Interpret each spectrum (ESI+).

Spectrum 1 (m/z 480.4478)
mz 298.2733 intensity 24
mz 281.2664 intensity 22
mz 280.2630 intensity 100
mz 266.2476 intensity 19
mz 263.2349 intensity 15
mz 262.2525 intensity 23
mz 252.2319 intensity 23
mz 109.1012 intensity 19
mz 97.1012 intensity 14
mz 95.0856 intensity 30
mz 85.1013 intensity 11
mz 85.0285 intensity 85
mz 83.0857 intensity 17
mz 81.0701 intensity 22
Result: Fragments with one fitting formula: 109.1012 C8H13+, 97.1012 C7H13+, 95.0856 C7H11+, 85.1013 C6H13+, 85.0285 C4H5O2+, 83.0857 C6H11+, 81.0701 C6H9+. No formula scored well. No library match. tR 8.0 min.

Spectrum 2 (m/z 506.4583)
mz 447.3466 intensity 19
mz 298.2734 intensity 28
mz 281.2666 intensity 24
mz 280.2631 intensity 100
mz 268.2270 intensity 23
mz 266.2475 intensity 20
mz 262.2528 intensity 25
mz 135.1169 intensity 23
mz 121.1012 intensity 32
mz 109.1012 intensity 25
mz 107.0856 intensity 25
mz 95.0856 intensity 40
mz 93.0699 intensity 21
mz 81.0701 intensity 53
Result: Best ion formula, uncertain: C32H60NO3+. tR 8.2 min.
Peak formulas, by exact mass: 81.0701: C6H9+ | 93.0699: C7H9+ | 95.0856: C7H11+ | 107.0856: C8H11+ | 109.1012: C8H13+ | 262.2528: C18H32N+ | 266.2475: C17H32NO+ | 268.2270: C16H30NO2+ | 280.2631: C18H34NO+ | 298.2734: C18H36NO2+

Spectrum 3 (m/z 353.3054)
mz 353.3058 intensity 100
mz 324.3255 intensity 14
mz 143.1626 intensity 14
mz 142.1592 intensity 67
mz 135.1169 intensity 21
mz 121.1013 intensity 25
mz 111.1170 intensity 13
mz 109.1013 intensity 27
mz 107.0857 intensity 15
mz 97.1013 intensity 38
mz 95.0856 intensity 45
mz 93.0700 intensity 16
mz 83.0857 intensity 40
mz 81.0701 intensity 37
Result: Composition C22H41O3+; not identified further. Class: Glycerolipids. tR 7.6 min.
Peak formulas, by exact mass: 81.0701: C6H9+ | 83.0857: C6H11+ | 93.0700: C7H9+ | 95.0856: C7H11+ | 97.1013: C7H13+ | 107.0857: C8H11+ | 109.1013: C8H13+ | 111.1170: C8H15+ | 353.3058: C22H41O3+ (precursor)

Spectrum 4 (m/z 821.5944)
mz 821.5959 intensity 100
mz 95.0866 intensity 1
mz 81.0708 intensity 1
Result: Composition C42H86NaO13+; not identified further. This ion alone may not settle the call. tR 8.4 min.

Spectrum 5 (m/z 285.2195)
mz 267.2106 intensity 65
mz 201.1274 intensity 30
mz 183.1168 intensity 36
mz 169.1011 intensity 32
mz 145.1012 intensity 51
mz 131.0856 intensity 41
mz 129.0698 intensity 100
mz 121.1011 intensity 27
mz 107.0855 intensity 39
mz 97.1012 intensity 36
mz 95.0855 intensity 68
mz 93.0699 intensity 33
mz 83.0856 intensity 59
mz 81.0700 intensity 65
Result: Fragments with one fitting formula: 169.1011 C13H13+, 145.1012 C11H13+, 131.0856 C10H11+, 129.0698 C10H9+, 107.0855 C8H11+, 97.1012 C7H13+, 95.0855 C7H11+, 93.0699 C7H9+, 83.0856 C6H11+, 81.0700 C6H9+. No formula scored well. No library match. tR 7.7 min.

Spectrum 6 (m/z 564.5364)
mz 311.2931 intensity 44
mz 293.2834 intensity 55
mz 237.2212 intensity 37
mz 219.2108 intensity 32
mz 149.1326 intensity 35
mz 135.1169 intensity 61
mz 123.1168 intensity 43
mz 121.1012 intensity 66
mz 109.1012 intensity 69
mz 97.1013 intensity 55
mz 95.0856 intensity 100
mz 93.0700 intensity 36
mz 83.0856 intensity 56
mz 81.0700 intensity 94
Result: Formula candidates: C36H70NO3+ 0.82. Under C36H70NO3+: fragment formulas: 311.2931 C20H39O2+, 293.2834 C20H37O+, 237.2212 C16H29O+, 219.2108 C16H27+, 109.1012 C8H13+, 97.1013 C7H13+, 95.0856 C7H11+, 93.0700 C7H9+, 83.0856 C6H11+, 81.0700 C6H9+. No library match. tR 8.6 min.

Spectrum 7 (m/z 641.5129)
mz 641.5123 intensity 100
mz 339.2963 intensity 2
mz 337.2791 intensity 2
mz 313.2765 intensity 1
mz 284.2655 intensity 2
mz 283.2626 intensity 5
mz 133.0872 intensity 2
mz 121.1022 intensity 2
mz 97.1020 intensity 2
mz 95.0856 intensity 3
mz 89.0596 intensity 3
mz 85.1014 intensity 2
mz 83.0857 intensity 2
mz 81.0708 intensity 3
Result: Fragments with one fitting formula: 97.1020 C7H13+, 95.0856 C7H11+, 89.0596 C4H9O2+, 85.1014 C6H13+, 83.0857 C6H11+, 81.0708 C6H9+. Commonly read as 89.0596 (polyethylene glycol unit), though other structures fit. No formula scored well. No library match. tR 8.2 min.

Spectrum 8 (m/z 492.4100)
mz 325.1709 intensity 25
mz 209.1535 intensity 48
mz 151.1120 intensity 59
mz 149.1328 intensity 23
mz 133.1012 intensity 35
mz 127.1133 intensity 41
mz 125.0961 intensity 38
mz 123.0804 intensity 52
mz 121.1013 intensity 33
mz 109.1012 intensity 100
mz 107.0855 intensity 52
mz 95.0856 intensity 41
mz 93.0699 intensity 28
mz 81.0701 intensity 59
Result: Fragments with one fitting formula: 151.1120 C10H15O+, 133.1012 C10H13+, 109.1012 C8H13+, 107.0855 C8H11+, 95.0856 C7H11+, 93.0699 C7H9+, 81.0701 C6H9+. No formula scored well. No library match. tR 8.4 min.

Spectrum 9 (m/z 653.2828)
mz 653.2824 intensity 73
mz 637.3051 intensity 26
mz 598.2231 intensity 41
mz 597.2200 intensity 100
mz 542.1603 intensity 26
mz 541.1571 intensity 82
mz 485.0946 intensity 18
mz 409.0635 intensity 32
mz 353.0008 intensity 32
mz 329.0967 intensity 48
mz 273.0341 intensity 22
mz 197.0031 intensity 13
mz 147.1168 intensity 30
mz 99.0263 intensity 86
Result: Mass differences fit C4H8 to 597.2200. Fragments with one fitting formula: 147.1168 C11H15+. No formula scored well. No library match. tR 8.0 min.

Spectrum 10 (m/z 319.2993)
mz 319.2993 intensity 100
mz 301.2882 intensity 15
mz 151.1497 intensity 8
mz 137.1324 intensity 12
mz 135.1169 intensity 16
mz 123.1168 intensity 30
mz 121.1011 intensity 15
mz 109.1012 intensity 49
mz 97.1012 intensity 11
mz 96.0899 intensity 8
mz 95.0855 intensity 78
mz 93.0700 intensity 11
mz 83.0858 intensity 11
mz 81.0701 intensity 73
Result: Likely formula C22H40O2 ([M+H-H2O]+, ion C22H39O+). Class: Fatty Acyls. tR 8.1 min.
Peak formulas, by exact mass: 81.0701: C6H9+ | 83.0858: C6H11+ | 93.0700: C7H9+ | 95.0855: C7H11+ | 97.1012: C7H13+ | 109.1012: C8H13+ | 137.1324: C10H17+ (C12H22O lost) | 301.2882: C22H37+ (H2O lost) | 319.2993: C22H39O+ (precursor)

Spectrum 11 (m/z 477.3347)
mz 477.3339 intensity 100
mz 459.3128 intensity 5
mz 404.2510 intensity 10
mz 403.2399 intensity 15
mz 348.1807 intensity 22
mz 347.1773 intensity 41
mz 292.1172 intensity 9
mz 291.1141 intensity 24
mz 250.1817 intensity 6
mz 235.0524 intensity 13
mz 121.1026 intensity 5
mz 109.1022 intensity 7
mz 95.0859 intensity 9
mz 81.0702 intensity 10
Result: Best ion formula, uncertain: C30H46NaO3+. This ion alone may not settle the call. tR 8.5 min.

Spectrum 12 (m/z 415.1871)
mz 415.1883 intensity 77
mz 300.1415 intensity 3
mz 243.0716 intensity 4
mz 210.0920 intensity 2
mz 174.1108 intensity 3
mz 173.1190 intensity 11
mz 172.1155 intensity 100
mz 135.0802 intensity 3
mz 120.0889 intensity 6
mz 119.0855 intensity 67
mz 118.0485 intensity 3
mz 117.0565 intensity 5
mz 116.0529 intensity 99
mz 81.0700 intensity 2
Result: Best ion formula, uncertain: C18H36N2NaOS3+. This ion alone may not settle the call. tR 7.9 min.
Peak formulas, by exact mass: 116.0529: C5H10NS+ | 119.0855: C9H11+ | 172.1155: C9H18NS+ | 415.1883: C18H36N2NaOS3+ (precursor)

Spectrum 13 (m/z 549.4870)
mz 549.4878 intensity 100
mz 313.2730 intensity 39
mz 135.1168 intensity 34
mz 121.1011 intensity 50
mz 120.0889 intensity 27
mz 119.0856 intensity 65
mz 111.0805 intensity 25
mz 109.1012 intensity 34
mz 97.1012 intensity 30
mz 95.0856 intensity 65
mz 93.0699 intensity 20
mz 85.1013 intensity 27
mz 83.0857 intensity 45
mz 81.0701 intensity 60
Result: Likely formula C35H66O5 ([M+H-H2O]+, ion C35H65O4+). Class: Glycerolipids. tR 7.5 min.
Peak formulas, by exact mass: 81.0701: C6H9+ | 83.0857: C6H11+ | 85.1013: C6H13+ | 93.0699: C7H9+ | 95.0856: C7H11+ | 97.1012: C7H13+ | 109.1012: C8H13+ | 111.0805: C7H11O+ | 119.0856: C9H11+ | 313.2730: C19H37O3+ | 549.4878: C35H65O4+ (precursor)

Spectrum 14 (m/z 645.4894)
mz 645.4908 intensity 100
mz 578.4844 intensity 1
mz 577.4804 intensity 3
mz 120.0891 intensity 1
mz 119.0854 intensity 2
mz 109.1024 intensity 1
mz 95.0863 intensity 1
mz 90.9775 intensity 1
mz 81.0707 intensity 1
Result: Composition C34H70NaO9+; not identified further. This ion alone may not settle the call. tR 8.5 min.

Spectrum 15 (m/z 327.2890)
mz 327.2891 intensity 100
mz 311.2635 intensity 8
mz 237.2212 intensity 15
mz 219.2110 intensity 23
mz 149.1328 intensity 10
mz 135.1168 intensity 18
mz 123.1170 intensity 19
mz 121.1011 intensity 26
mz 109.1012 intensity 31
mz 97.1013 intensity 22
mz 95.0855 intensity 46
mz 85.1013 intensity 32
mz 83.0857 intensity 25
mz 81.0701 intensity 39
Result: Tentatively the lipid MG 17:0 (C20H40O4, [M+H-H2O]+). tR 8.9 min.
Peak formulas, by exact mass: 81.0701: C6H9+ | 83.0857: C6H11+ | 85.1013: C6H13+ | 95.0855: C7H11+ | 97.1013: C7H13+ | 109.1012: C8H13+ | 237.2212: C16H29O+ (C4H10O2 lost) | 327.2891: C20H39O3+ (precursor)

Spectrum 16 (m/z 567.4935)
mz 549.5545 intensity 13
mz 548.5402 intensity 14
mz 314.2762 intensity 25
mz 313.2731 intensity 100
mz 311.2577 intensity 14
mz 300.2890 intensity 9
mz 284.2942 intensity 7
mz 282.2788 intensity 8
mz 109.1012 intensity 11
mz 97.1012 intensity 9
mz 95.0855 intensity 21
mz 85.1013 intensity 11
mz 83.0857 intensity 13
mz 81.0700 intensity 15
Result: Fragments with one fitting formula: 109.1012 C8H13+, 97.1012 C7H13+, 95.0855 C7H11+, 85.1013 C6H13+, 83.0857 C6H11+, 81.0700 C6H9+. No formula scored well. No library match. tR 7.8 min.

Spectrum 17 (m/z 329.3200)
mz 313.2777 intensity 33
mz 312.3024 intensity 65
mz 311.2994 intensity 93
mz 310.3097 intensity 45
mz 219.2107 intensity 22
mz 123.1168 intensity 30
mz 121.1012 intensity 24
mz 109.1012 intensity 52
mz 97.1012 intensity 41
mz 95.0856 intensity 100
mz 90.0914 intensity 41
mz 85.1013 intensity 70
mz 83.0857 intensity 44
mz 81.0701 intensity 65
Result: Fragments with one fitting formula: 109.1012 C8H13+, 97.1012 C7H13+, 95.0856 C7H11+, 90.0914 C4H12NO+, 85.1013 C6H13+, 83.0857 C6H11+, 81.0701 C6H9+. No formula scored well. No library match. tR 7.5 min.

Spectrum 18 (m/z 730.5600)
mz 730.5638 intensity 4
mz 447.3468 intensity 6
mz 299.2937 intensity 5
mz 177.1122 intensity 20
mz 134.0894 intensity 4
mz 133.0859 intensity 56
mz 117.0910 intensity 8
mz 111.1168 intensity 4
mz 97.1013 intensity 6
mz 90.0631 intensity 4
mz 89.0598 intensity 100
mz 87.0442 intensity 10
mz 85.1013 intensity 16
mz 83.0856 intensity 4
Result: Fragments with one fitting formula: 97.1013 C7H13+, 89.0598 C4H9O2+, 87.0442 C4H7O2+, 85.1013 C6H13+. Commonly read as 89.0598 (polyethylene glycol unit), though other structures fit. No formula scored well. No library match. tR 7.5 min.

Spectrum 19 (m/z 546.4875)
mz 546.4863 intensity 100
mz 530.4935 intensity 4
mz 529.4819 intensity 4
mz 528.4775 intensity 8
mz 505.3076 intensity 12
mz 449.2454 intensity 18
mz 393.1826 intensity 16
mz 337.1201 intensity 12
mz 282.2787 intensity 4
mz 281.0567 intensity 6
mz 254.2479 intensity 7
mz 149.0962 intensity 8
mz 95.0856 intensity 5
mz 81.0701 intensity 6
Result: Best ion formula, uncertain: C35H64NO3+. This scan alone may not settle the call. tR 8.4 min.

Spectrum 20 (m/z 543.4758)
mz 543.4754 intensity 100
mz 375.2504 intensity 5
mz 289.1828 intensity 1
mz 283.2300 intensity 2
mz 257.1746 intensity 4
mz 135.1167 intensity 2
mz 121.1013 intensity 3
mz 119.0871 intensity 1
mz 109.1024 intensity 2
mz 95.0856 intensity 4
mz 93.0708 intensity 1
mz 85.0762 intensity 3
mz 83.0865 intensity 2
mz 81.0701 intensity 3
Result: Fragments with one fitting formula: 95.0856 C7H11+, 85.0762 C4H9N2+, 81.0701 C6H9+. No formula scored well. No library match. tR 8.2 min.

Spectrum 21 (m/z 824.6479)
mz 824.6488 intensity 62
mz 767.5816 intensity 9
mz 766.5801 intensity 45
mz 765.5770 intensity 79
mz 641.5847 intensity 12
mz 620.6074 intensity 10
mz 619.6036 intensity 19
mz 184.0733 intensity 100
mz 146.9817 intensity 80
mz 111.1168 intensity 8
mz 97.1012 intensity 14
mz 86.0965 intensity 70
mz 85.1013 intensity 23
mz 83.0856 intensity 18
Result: Best ion formula, uncertain: C46H92NNaO7P+. This ion alone may not settle the call. tR 8.3 min.
Peak formulas, by exact mass: 83.0856: C6H11+ | 85.1013: C6H13+ | 86.0965: C5H12N+ | 97.1012: C7H13+ | 111.1168: C8H15+ | 146.9817: C2H5NaO4P+ | 765.5770: C43H83NaO7P+ (C3H9N lost) | 824.6488: C46H92NNaO7P+ (precursor)

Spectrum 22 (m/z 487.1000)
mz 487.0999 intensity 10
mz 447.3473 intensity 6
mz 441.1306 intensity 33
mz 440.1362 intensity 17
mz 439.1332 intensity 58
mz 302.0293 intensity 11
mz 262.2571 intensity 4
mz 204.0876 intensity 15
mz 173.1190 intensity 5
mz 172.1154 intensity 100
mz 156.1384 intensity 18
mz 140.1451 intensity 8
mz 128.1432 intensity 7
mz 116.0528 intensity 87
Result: Fragments with one fitting formula: 156.1384 C9H18NO+, 128.1432 C8H18N+. Formula candidates: C19H23N2O11S+ 0.19. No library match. tR 8.6 min.

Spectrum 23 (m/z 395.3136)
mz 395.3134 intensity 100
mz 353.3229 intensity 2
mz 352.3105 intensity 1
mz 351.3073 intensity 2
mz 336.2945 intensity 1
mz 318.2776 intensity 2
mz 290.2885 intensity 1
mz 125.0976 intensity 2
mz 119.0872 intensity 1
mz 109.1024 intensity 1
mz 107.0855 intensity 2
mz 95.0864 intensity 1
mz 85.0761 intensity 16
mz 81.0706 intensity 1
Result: Fragments with one fitting formula: 107.0855 C8H11+, 95.0864 C7H11+, 85.0761 C4H9N2+, 81.0706 C6H9+. No formula scored well. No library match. tR 8.3 min.

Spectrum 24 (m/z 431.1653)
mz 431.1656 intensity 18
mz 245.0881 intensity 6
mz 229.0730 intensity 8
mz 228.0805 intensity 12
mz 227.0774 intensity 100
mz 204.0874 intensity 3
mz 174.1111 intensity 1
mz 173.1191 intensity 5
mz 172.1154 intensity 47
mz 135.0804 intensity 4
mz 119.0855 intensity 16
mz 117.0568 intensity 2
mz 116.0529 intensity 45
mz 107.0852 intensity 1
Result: Fragments with one fitting formula: 119.0855 C9H11+. Formula candidates: C22H27N2O5S+ 0.10. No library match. tR 8.1 min.

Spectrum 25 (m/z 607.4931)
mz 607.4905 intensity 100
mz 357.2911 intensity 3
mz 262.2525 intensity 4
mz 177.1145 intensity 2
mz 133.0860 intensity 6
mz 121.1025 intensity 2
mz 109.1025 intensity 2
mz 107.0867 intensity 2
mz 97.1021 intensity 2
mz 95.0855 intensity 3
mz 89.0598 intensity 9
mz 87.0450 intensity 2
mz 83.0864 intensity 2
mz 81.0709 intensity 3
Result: Best ion formula, uncertain: C37H67O6+. Class: Fatty Acyls. tR 8.2 min.
Chance of each structure for C37H66O6 [M+H]+: 0.07 Membranacin, CCCCCCCCCCC(O)C1CCC(C2CCC(C(O)CCCCCCCCCCCCC3=CC(C)OC3=O)O2)O1 | 0.03 CCCCC=CCCCCCCCC(O)C1CCC(CCCC(O)C(O)CCCCCCCCCC2=CC(C)OC2=O)O1 | 0.90 something else
Peak formulas, by exact mass: 81.0709: C6H9+ | 83.0864: C6H11+ | 87.0450: C4H7O2+ | 95.0855: C7H11+ | 97.1021: C7H13+ | 607.4905: C37H67O6+ (precursor)

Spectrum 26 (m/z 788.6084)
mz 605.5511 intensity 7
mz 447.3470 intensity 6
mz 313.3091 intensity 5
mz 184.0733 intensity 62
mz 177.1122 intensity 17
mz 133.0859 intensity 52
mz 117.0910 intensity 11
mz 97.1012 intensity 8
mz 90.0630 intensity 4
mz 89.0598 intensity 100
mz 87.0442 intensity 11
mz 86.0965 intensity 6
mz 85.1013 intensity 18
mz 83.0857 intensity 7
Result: Fragments with one fitting formula: 97.1012 C7H13+, 89.0598 C4H9O2+, 87.0442 C4H7O2+, 86.0965 C5H12N+, 85.1013 C6H13+, 83.0857 C6H11+. Commonly read as 89.0598 (polyethylene glycol unit), though other structures fit. No formula scored well. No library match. tR 7.8 min.

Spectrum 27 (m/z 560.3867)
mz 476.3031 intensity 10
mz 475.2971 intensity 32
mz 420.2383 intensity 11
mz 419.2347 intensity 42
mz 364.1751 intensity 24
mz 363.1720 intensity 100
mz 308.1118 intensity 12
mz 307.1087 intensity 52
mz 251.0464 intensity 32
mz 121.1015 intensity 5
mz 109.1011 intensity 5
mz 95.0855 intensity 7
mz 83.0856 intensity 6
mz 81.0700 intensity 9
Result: Fragments with one fitting formula: 109.1011 C8H13+, 95.0855 C7H11+, 83.0856 C6H11+, 81.0700 C6H9+. No formula scored well. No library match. tR 8.8 min.

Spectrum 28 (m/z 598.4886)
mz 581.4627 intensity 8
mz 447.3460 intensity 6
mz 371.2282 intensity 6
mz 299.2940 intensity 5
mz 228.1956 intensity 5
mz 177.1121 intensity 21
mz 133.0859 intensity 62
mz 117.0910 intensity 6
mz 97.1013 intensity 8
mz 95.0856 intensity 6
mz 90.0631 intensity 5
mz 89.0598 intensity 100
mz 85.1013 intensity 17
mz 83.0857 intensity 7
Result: Tentatively CCCCCCCCCCCCCCCOCCOCCOCCOCCOCCOCCOCCOCCO or a related isomer (C31H64O9, [M+NH4]+). Class: Organooxygen compounds. tR 7.7 min.
Chance of each structure for C31H64O9 [M+NH4]+: 0.66 CCCCCCCCCCCCCCCOCCOCCOCCOCCOCCOCCOCCOCCO | 0.34 something else
Peak formulas, by exact mass: 83.0857: C6H11+ | 85.1013: C6H13+ | 95.0856: C7H11+ | 97.1013: C7H13+ | 117.0910: C6H13O2+ | 228.1956: C13H26NO2+ | 299.2940: C19H39O2+ | 371.2282: C16H35O9+ | 581.4627: C31H65O9+ (NH3 lost)

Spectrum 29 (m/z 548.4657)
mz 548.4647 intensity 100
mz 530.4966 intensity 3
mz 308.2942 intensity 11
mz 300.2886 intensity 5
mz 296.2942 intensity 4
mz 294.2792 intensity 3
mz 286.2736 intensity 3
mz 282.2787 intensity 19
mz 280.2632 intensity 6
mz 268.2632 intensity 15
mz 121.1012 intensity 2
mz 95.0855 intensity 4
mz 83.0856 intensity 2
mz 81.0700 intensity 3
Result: Tentatively the lipid Cer 32:1;O3 (C32H63NO4, [M+Na]+). This ion alone may not settle the call. tR 8.5 min.
Peak formulas, by exact mass: 81.0700: C6H9+ | 83.0856: C6H11+ | 95.0855: C7H11+ | 268.2632: C17H34NO+ | 280.2632: C18H34NO+ | 282.2787: C18H36NO+ | 286.2736: C17H36NO2+ | 294.2792: C19H36NO+ | 296.2942: C19H38NO+ | 300.2886: C18H38NO2+ | 548.4647: C32H63NNaO4+ (precursor)

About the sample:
Listed for the study as a whole: Homo sapiens, Propionibacterium acnes
Acquired on: Q Exactive
Preparation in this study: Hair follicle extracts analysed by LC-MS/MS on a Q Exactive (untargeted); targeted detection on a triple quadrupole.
Dataset: hair follicles propimycin detection
